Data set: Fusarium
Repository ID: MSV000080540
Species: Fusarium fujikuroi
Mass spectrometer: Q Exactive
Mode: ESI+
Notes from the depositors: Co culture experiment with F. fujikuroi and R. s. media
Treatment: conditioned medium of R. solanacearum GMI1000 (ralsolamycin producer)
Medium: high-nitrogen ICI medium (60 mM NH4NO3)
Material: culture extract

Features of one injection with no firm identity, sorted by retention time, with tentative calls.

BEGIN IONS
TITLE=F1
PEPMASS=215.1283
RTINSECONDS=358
57.0346 1
61.0295 1
69.0709 1
71.0502 1
73.0658 29 C4H9O+
74.0691 1
86.0972 1
95.0863 2
101.0605 100 C5H9O2+
102.0638 6
115.0758 100 C6H11O2+
116.0791 8
117.0551 1
131.0344 2
141.0550 2
145.0498 2
END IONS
Ion formula probably C11H19O4+.

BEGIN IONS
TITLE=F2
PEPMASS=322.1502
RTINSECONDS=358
69.0709 3
71.0501 2
73.0658 16 C4H9O+
81.0708 2
101.0604 12 C5H9O2+
103.0396 2
105.0704 3
115.0758 40 C6H11O2+
116.0792 3
117.0550 15 C5H9O3+
120.0812 4
125.0603 2
125.0967 3
129.0550 4
143.0707 100
143.1067 2
144.0740 9
145.0498 5 C6H9O4+
145.0861 10 C7H13O3+
157.0863 2
166.0862 2
171.1019 7 C9H15O3+
183.0634 3
187.0608 3
187.0972 3
189.0760 2
208.0757 4
287.1126 3
END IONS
Ion formula probably C13H24NO8+.

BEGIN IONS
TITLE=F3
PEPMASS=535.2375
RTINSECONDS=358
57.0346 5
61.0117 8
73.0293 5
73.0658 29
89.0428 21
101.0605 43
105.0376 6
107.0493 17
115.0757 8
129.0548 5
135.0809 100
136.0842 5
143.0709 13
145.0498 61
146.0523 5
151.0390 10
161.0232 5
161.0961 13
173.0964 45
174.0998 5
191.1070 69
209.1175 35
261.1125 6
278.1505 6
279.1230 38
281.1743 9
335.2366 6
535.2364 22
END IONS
Fragments with one fitting formula: 135.0809 C9H11O+, 115.0757 C6H11O2+, 107.0493 C7H7O+, 101.0605 C5H9O2+. Formula: undetermined. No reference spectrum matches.

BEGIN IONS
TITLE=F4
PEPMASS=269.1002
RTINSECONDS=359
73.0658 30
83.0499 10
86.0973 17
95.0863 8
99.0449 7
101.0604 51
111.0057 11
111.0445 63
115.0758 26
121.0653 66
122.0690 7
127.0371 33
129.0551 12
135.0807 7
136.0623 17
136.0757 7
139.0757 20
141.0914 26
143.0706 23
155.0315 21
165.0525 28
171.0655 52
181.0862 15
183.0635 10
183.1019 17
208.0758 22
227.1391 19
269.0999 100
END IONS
Fragments with one fitting formula: 141.0914 C8H13O2+, 136.0623 C5H6N5+, 129.0551 C6H9O3+, 115.0758 C6H11O2+, 111.0445 C6H7O2+, 101.0604 C5H9O2+, 99.0449 C5H7O2+, 95.0863 C7H11+, 86.0973 C5H12N+, 83.0499 C5H7O+. Commonly read as 136.0623 (protonated adenine), 86.0973 (leucine or isoleucine immonium), though other structures fit. Formula: undetermined. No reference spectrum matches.

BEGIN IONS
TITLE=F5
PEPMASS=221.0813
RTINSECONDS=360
73.0658 89 C4H9O+
74.0691 4
79.0552 2
91.0550 4 C7H7+
101.0604 83 C5H9O2+
102.0637 5
103.0548 5 C8H7+
107.0497 2
107.0860 2
115.0757 5
119.0860 3
121.0289 100 C7H5O2+
121.0651 48 C8H9O+
122.0321 9
122.0684 5
123.1172 3
131.0495 4
133.1015 3
135.0443 4
135.1172 15
161.1326 2
163.0390 4
175.0278 2
181.0861 6
203.1797 6
205.1589 8
219.1744 10
221.0823 5 C12H13O4+ precursor
END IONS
Ion C12H13O4+, likely [M+H]+ of C12H12O4; structure open.

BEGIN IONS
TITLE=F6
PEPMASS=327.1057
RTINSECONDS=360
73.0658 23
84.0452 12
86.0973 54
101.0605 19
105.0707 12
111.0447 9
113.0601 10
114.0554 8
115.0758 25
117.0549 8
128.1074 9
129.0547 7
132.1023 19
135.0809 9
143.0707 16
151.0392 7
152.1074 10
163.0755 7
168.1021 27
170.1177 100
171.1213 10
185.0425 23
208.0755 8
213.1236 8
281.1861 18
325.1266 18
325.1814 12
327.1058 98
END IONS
Fragments with one fitting formula: 152.1074 C9H14NO+, 135.0809 C9H11O+, 132.1023 C6H14NO2+, 117.0549 C5H9O3+, 115.0758 C6H11O2+, 114.0554 C5H8NO2+, 113.0601 C6H9O2+, 111.0447 C6H7O2+, 105.0707 C8H9+, 101.0605 C5H9O2+, 86.0973 C5H12N+, 84.0452 C4H6NO+. Commonly read as 86.0973 (leucine or isoleucine immonium), though other structures fit. Formula: undetermined. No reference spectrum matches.

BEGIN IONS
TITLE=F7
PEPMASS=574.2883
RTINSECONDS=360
70.0662 100 C4H8N+
84.0816 26 C5H10N+
86.0974 15 C5H12N+
101.0605 8 C5H9O2+
115.0763 13 C6H11O2+
117.0553 7 C5H9O3+
120.0811 13 C8H10N+
135.0807 22 C9H11O+
143.0709 7
173.0960 10 C12H13O+
199.1079 19 C9H15N2O3+
207.1138 9 C11H15N2O2+
209.1178 14 C12H17O3+
227.1026 45 C10H15N2O4+
235.1076 12
255.1202 7 C8H19N2O7+
296.1244 19 C13H18N3O5+
314.1353 44 C13H20N3O6+
343.1353 7
415.1419 34 C22H23O8+
415.1967 11 C18H29N3O8+•
416.1467 7
433.2067 15
443.1918 9
461.2035 11 C22H29N4O7+
493.0907 9
546.2921 10 C27H40N5O7+ loss of CO
574.2854 8 C28H40N5O8+ precursor
END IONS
Ion C28H40N5O8+, likely [M+H]+ of C28H39N5O8; structure open.
Possible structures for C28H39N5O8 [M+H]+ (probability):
CCC(C)C1NC(=O)C(Cc2ccccc2)NC(=O)C(CO)NC(=O)C(CCC(=O)O)NC(=O)C2CCCN2C1=O (in silico) 0.14
other 0.86

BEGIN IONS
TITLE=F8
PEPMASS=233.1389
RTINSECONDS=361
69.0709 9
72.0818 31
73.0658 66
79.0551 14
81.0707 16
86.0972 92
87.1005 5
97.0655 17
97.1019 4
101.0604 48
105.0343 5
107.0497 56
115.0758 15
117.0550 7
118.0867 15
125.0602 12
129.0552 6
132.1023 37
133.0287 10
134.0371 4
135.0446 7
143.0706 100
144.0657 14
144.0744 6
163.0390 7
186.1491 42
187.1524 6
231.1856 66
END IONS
Fragments with one fitting formula: 129.0552 C6H9O3+, 117.0550 C5H9O3+, 115.0758 C6H11O2+, 101.0604 C5H9O2+, 97.0655 C6H9O+, 86.0972 C5H12N+, 81.0707 C6H9+. Commonly read as 86.0972 (leucine or isoleucine immonium), though other structures fit. Formula: undetermined. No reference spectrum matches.
